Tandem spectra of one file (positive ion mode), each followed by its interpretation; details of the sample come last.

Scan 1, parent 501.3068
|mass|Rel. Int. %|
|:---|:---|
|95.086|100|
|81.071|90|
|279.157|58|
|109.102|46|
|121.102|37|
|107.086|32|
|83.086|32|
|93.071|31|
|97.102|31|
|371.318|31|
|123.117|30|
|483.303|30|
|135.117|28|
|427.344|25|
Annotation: Tentative composition C26H45O9+. Estimated probability 0.78. tR 583 s.

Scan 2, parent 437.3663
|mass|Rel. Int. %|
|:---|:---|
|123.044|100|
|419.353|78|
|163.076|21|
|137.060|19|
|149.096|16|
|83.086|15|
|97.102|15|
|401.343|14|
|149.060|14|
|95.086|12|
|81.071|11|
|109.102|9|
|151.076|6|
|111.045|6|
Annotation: Small ions: 149.096 C10H13O+, 123.044 C7H7O2+, 97.102 C7H13+, 95.086 C7H11+, 83.086 C6H11+. Formula: undetermined. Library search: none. tR 597 s.

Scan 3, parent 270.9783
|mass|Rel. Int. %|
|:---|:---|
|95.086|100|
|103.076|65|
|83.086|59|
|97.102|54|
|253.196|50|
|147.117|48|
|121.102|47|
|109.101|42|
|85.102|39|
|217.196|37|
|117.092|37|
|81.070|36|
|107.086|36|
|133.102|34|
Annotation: Formula: undetermined. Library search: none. tR 900 s.

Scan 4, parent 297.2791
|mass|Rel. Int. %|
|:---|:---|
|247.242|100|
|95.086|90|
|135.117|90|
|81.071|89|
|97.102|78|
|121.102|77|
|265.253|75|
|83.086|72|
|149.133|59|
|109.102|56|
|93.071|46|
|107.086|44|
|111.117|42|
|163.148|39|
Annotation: Neutral losses: CH4O to 265.253. Likely formula C19H36O2 ([M+H]+, ion C19H37O2+). Estimated probability 0.84. tR 900 s.

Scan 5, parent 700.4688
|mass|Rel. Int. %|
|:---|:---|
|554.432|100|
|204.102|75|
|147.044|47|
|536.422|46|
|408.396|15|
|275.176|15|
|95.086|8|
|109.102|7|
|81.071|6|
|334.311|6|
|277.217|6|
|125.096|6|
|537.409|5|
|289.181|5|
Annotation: Small ions: 125.096 C8H13O+, 109.102 C8H13+, 95.086 C7H11+, 81.071 C6H9+. Formula: undetermined. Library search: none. tR 585 s.

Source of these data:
Organism or sample type: Mus musculus
Mass spectrometer: Q Exactive
Preparation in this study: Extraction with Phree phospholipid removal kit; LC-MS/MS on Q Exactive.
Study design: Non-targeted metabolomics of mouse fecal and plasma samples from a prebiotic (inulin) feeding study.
Material: feces
Extract: Phree phospholipid removal kit
Treatment: inulin prebiotic
Dataset: Plasma and Fecal Samples
Repository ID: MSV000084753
